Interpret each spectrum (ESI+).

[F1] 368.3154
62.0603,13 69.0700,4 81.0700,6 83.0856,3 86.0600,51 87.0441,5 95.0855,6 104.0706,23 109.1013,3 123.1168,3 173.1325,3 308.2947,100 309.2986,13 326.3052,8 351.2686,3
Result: A weak lead: FA 19:1 amide of beta-alanine, C22H41NO3, [M+H]+. Observed at 8.4 min.
Peak assignments: 326.3052 = C20H40NO2+ loss of C2H2O | 308.2947 = C20H38NO+ loss of C2H4O2 | 104.0706 = C4H10NO2+ | 95.0855 = C7H11+ | 87.0441 = C4H7O2+ | 86.0600 = C4H8NO+ | 81.0700 = C6H9+ | 69.0700 = C5H9+ | 62.0603 = C2H8NO+

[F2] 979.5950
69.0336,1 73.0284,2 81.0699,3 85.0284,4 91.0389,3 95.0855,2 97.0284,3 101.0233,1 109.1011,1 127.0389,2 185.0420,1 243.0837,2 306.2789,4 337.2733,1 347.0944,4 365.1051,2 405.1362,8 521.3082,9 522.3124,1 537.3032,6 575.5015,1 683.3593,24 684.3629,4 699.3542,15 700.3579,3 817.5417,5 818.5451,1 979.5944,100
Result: Neutral losses: C6H10O5 to 817.5417. Low-mass fragments fit 127.0389 C6H7O3+, 109.1011 C8H13+, 97.0284 C5H5O2+, 95.0855 C7H11+, 91.0389 C3H7O3+, 85.0284 C4H5O2+, 81.0699 C6H9+, 73.0284 C3H5O2+, 69.0336 C4H5O+. No confident formula. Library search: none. Observed at 8.4 min.

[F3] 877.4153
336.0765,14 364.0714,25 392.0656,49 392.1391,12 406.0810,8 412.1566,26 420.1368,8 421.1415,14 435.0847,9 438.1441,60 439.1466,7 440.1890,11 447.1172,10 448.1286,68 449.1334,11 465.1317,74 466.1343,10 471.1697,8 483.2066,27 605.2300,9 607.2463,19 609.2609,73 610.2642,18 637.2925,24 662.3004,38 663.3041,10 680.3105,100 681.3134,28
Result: No confident formula. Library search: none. Observed at 8.4 min.

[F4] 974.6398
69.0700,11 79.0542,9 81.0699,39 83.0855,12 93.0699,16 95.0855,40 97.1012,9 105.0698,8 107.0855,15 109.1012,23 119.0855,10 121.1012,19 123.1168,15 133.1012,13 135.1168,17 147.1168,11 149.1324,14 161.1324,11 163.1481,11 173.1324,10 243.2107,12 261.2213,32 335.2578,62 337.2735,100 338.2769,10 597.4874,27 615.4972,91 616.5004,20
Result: Low-mass fragments fit 173.1324 C13H17+, 163.1481 C12H19+, 161.1324 C12H17+, 149.1324 C11H17+, 147.1168 C11H15+, 135.1168 C10H15+, 133.1012 C10H13+, 123.1168 C9H15+, 121.1012 C9H13+, 119.0855 C9H11+, 109.1012 C8H13+, 107.0855 C8H11+, 105.0698 C8H9+, 97.1012 C7H13+, 95.0855 C7H11+, 93.0699 C7H9+, 83.0855 C6H11+, 81.0699 C6H9+, 79.0542 C6H7+, 69.0700 C5H9+. No confident formula. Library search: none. Observed at 8.4 min.

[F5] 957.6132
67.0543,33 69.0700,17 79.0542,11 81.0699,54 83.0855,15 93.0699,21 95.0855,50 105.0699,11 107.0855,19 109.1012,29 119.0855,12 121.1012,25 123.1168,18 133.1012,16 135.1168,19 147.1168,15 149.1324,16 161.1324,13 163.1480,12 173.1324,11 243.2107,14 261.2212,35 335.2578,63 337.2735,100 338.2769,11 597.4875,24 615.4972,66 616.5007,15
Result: Low-mass fragments fit 173.1324 C13H17+, 163.1480 C12H19+, 161.1324 C12H17+, 149.1324 C11H17+, 147.1168 C11H15+, 135.1168 C10H15+, 133.1012 C10H13+, 123.1168 C9H15+, 121.1012 C9H13+, 119.0855 C9H11+, 109.1012 C8H13+, 107.0855 C8H11+, 105.0699 C8H9+, 95.0855 C7H11+, 93.0699 C7H9+, 83.0855 C6H11+, 81.0699 C6H9+, 79.0542 C6H7+, 69.0700 C5H9+, 67.0543 C5H7+. No confident formula. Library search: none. Observed at 8.4 min.

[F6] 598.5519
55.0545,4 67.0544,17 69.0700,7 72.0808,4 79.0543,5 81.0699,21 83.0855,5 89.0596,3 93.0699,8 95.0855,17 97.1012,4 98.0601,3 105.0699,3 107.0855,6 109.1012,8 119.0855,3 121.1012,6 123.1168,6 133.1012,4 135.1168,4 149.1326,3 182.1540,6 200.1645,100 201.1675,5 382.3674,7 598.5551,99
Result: Low-mass fragments fit 123.1168 C9H15+, 121.1012 C9H13+, 109.1012 C8H13+, 107.0855 C8H11+, 95.0855 C7H11+, 93.0699 C7H9+, 83.0855 C6H11+, 81.0699 C6H9+, 69.0700 C5H9+, 67.0544 C5H7+. Ranked ion formulas (unconfirmed): C35H72N3O4+ 0.15. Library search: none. Observed at 8.4 min.

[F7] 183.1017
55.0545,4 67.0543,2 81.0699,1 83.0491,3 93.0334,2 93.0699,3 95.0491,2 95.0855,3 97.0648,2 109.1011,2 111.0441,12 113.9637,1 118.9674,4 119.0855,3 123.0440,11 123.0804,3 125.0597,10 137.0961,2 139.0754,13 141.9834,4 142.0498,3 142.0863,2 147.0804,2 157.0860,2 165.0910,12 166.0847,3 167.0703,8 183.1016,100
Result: Ion C10H15O3+, likely [M+H]+ of C10H14O3; structure open. Observed at 8.4 min.
Peak assignments: 183.1016 = C10H15O3+ (precursor) | 167.0703 = C9H11O3+ loss of CH4 | 165.0910 = C10H13O2+ loss of H2O | 157.0860 = C8H13O3+ loss of C2H2 | 147.0804 = C10H11O+ loss of 2 H2O | 139.0754 = C8H11O2+ loss of C2H4O | 137.0961 = C9H13O+ loss of CH2O2 | 125.0597 = C7H9O2+ loss of C3H6O | 123.0804 = C8H11O+ loss of C2H4O2 | 123.0440 = C7H7O2+ loss of C3H8O | 119.0855 = C9H11+ loss of CH2O2 + H2O | 111.0441 = C6H7O2+ loss of C4H8O | 109.1011 = C8H13+ loss of C2H2O3 | 97.0648 = C6H9O+ loss of C4H6O2 | 95.0855 = C7H11+ loss of C3H4O3 | 95.0491 = C6H7O+ loss of C4H8O2 | 93.0699 = C7H9+ loss of C3H6O3 | 93.0334 = C6H5O+ loss of C4H10O2 | 83.0491 = C5H7O+ | 81.0699 = C6H9+ | 67.0543 = C5H7+ | 55.0545 = C4H7+

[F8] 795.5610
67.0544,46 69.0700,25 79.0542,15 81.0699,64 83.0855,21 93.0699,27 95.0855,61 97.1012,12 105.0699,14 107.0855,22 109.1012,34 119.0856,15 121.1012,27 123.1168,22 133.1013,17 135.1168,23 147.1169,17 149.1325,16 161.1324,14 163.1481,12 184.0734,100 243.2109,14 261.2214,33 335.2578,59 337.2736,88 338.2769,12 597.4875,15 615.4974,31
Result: Neutral losses: C6H12O6 to 615.4974. Low-mass fragments fit 163.1481 C12H19+, 161.1324 C12H17+, 149.1325 C11H17+, 147.1169 C11H15+, 135.1168 C10H15+, 133.1013 C10H13+, 123.1168 C9H15+, 121.1012 C9H13+, 119.0856 C9H11+, 109.1012 C8H13+, 107.0855 C8H11+, 105.0699 C8H9+, 97.1012 C7H13+, 95.0855 C7H11+, 93.0699 C7H9+, 83.0855 C6H11+, 81.0699 C6H9+, 79.0542 C6H7+, 69.0700 C5H9+, 67.0544 C5H7+. No confident formula. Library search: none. Observed at 8.4 min.

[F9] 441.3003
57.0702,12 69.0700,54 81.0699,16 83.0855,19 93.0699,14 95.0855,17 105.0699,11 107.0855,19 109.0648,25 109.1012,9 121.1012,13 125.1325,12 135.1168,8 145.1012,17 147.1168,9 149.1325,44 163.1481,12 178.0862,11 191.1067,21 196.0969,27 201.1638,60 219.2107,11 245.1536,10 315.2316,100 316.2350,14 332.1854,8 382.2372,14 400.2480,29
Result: Ion C28H41O4+, likely [M+H]+ of C28H40O4; structure open. Observed at 8.5 min.
Chance of each structure for C28H40O4 [M+H]+: Jiangxienone, CC(C)C(C)C=CC(C)C1CCC2C(=CC(=O)OC3(C)CCC=CC3=O)C(=O)CCC21C (0.17) | other (0.83)
Peak assignments: 315.2316 = C21H31O2+ | 245.1536 = C16H21O2+ | 219.2107 = C16H27+ | 201.1638 = C15H21+ | 191.1067 = C12H15O2+ | 163.1481 = C12H19+ | 149.1325 = C11H17+ | 147.1168 = C11H15+ | 145.1012 = C11H13+ | 135.1168 = C10H15+ | 125.1325 = C9H17+ | 121.1012 = C9H13+ | 109.1012 = C8H13+ | 109.0648 = C7H9O+ | 107.0855 = C8H11+ | 105.0699 = C8H9+ | 95.0855 = C7H11+ | 93.0699 = C7H9+ | 83.0855 = C6H11+ | 81.0699 = C6H9+ | 69.0700 = C5H9+ | 57.0702 = C4H9+

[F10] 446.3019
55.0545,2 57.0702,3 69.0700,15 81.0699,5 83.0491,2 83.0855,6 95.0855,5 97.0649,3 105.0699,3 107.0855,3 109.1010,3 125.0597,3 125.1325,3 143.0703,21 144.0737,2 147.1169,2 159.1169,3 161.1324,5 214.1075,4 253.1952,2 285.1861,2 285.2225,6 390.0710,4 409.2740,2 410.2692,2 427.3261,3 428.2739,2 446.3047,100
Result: Ion C28H41NNaO2+, likely [M+Na]+ of C28H41NO2; structure open. Another ion of the same compound would help confirm this. Observed at 8.5 min.
Peak assignments: 446.3047 = C28H41NNaO2+ (precursor) | 253.1952 = C19H25+ | 161.1324 = C12H17+ | 159.1169 = C12H15+ | 147.1169 = C11H15+ | 143.0703 = C8H10NNa+• | 125.1325 = C9H17+ | 125.0597 = C7H9O2+ | 109.1010 = C8H13+ | 107.0855 = C8H11+ | 105.0699 = C8H9+ | 97.0649 = C6H9O+ | 95.0855 = C7H11+ | 83.0855 = C6H11+ | 83.0491 = C5H7O+ | 81.0699 = C6H9+ | 69.0700 = C5H9+ | 57.0702 = C4H9+ | 55.0545 = C4H7+

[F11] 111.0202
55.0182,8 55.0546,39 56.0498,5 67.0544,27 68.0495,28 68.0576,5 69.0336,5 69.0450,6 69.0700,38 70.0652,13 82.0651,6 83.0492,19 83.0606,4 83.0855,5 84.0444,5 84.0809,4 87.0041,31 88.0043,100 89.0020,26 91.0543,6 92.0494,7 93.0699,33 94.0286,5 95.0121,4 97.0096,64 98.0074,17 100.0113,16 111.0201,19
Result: Low-mass fragments fit 55.0182 C3H3O+. No confident formula. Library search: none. Observed at 8.5 min.

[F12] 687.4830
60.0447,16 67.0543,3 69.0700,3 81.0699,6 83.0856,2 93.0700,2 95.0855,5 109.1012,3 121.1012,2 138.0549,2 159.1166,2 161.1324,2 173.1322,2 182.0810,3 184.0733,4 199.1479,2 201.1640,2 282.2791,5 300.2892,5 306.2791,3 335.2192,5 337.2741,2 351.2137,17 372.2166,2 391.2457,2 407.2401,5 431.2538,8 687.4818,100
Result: Low-mass fragments fit 173.1322 C13H17+, 161.1324 C12H17+, 159.1166 C12H15+, 138.0549 C7H8NO2+, 121.1012 C9H13+, 109.1012 C8H13+, 95.0855 C7H11+, 93.0700 C7H9+, 83.0856 C6H11+, 81.0699 C6H9+, 69.0700 C5H9+, 67.0543 C5H7+, 60.0447 C2H6NO+. No confident formula. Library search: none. Observed at 8.5 min.

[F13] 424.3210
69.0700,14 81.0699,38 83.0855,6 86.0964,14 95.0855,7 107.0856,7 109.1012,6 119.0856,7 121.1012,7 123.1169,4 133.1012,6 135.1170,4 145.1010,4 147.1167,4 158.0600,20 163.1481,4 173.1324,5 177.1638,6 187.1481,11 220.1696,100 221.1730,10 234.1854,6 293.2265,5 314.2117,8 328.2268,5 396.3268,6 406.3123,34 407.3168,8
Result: Low-mass fragments fit 173.1324 C13H17+, 133.1012 C10H13+, 121.1012 C9H13+, 119.0856 C9H11+, 109.1012 C8H13+, 107.0856 C8H11+, 95.0855 C7H11+, 86.0964 C5H12N+, 83.0855 C6H11+, 81.0699 C6H9+, 69.0700 C5H9+. No confident formula. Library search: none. Observed at 8.5 min.

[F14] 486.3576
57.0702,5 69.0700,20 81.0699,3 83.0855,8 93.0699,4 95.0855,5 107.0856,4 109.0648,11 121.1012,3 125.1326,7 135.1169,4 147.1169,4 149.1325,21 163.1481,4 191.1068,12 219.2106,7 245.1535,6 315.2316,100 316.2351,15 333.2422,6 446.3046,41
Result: Tentative composition C30H48NO4+. Another ion of the same compound would help confirm this. Observed at 8.5 min.
Peak assignments: 333.2422 = C21H33O3+ | 315.2316 = C21H31O2+ | 245.1535 = C16H21O2+ | 219.2106 = C16H27+ | 191.1068 = C12H15O2+ | 149.1325 = C11H17+ | 125.1326 = C9H17+ | 109.0648 = C7H9O+ | 95.0855 = C7H11+ | 83.0855 = C6H11+ | 69.0700 = C5H9+ | 57.0702 = C4H9+

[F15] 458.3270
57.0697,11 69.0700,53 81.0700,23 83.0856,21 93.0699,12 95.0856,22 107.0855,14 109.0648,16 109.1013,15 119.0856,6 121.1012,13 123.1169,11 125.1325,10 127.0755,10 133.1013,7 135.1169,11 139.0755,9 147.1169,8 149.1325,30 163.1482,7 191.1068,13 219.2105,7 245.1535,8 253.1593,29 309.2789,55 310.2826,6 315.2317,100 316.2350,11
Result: [M+NH4]+ of C28H40O4; best candidate, uncertain: Jiangxienone, CC(C)C(C)C=CC(C)C1CCC2C(=CC(=O)OC3(C)CCC=CC3=O)C(=O)CCC21C. Observed at 8.5 min.
Chance of each structure for C28H40O4 [M+NH4]+: Jiangxienone, CC(C)C(C)C=CC(C)C1CCC2C(=CC(=O)OC3(C)CCC=CC3=O)C(=O)CCC21C (0.59) | other (0.41)
Peak assignments: 315.2317 = C21H31O2+ | 309.2789 = C20H37O2+ | 253.1593 = C18H21O+ | 245.1535 = C16H21O2+ | 219.2105 = C16H27+ | 191.1068 = C12H15O2+ | 163.1482 = C12H19+ | 149.1325 = C11H17+ | 147.1169 = C11H15+ | 139.0755 = C8H11O2+ | 135.1169 = C10H15+ | 133.1013 = C10H13+ | 127.0755 = C7H11O2+ | 125.1325 = C9H17+ | 123.1169 = C9H15+ | 121.1012 = C9H13+ | 119.0856 = C9H11+ | 109.1013 = C8H13+ | 109.0648 = C7H9O+ | 107.0855 = C8H11+ | 95.0856 = C7H11+ | 93.0699 = C7H9+ | 83.0856 = C6H11+ | 81.0700 = C6H9+ | 69.0700 = C5H9+ | 57.0697 = C4H9+

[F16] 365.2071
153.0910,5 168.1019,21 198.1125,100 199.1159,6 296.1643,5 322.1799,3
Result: Ranked ion formulas (unconfirmed): C19H29N2O5+ 0.39. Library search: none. Observed at 8.5 min.

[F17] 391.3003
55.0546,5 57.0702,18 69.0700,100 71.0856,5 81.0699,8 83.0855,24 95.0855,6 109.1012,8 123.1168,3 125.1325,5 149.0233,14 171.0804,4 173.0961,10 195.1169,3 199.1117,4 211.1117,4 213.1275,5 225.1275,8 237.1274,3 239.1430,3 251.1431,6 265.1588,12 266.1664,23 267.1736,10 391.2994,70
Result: Tentative composition C28H39O+. Another ion of the same compound would help confirm this. Observed at 8.5 min.
Peak assignments: 391.2994 = C28H39O+ (precursor) | 267.1736 = C19H23O+ | 266.1664 = C19H22O+• | 265.1588 = C19H21O+ | 251.1431 = C18H19O+ | 225.1275 = C16H17O+ | 213.1275 = C15H17O+ | 173.0961 = C12H13O+ | 125.1325 = C9H17+ | 109.1012 = C8H13+ | 95.0855 = C7H11+ | 83.0855 = C6H11+ | 81.0699 = C6H9+ | 71.0856 = C5H11+ | 69.0700 = C5H9+ | 57.0702 = C4H9+ | 55.0546 = C4H7+

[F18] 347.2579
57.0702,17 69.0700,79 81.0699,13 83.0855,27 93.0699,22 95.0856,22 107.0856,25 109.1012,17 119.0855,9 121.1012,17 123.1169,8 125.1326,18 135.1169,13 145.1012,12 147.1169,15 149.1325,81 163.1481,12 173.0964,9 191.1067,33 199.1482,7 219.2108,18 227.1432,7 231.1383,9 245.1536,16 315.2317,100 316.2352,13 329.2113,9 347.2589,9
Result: Ion C22H35O3+, likely [M+H]+ of C22H34O3; structure open. Observed at 8.5 min.
Chance of each structure for C22H34O3 [M+H]+: Volemolide, COC12CCC3(C)C(CCC3C(C)C=CC(C)C(C)C)C1=CC(=O)O2 (0.43) | COC(=O)C1=CC(=O)CCC2(C)C1CCC2C(C)C=CC(C)C(C)C (0.06) | Demethylincisterol A5, CC(=CC(C)C1CCC2C3=CC(=O)OC3(O)CCC21C)C(C)C(C)C (0.04) | other (0.47)
Peak assignments: 347.2589 = C22H35O3+ (precursor) | 315.2317 = C21H31O2+ loss of CH4O | 245.1536 = C16H21O2+ | 231.1383 = C15H19O2+ | 219.2108 = C16H27+ | 199.1482 = C15H19+ | 191.1067 = C12H15O2+ | 173.0964 = C12H13O+ | 163.1481 = C12H19+ | 149.1325 = C11H17+ | 147.1169 = C11H15+ | 145.1012 = C11H13+ | 135.1169 = C10H15+ | 125.1326 = C9H17+ | 123.1169 = C9H15+ | 121.1012 = C9H13+ | 119.0855 = C9H11+ | 109.1012 = C8H13+ | 107.0856 = C8H11+ | 95.0856 = C7H11+ | 93.0699 = C7H9+ | 83.0855 = C6H11+ | 81.0699 = C6H9+ | 69.0700 = C5H9+ | 57.0702 = C4H9+

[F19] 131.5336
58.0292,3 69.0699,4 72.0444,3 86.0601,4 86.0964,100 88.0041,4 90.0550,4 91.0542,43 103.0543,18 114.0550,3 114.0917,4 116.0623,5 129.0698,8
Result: No confident formula. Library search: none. Observed at 8.5 min.

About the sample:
Source: Alternaria
MS platform: Q Exactive
Run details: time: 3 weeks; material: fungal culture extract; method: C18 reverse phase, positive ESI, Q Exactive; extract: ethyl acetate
Project: Chemical and Genetic Fungal Diversity
Accession: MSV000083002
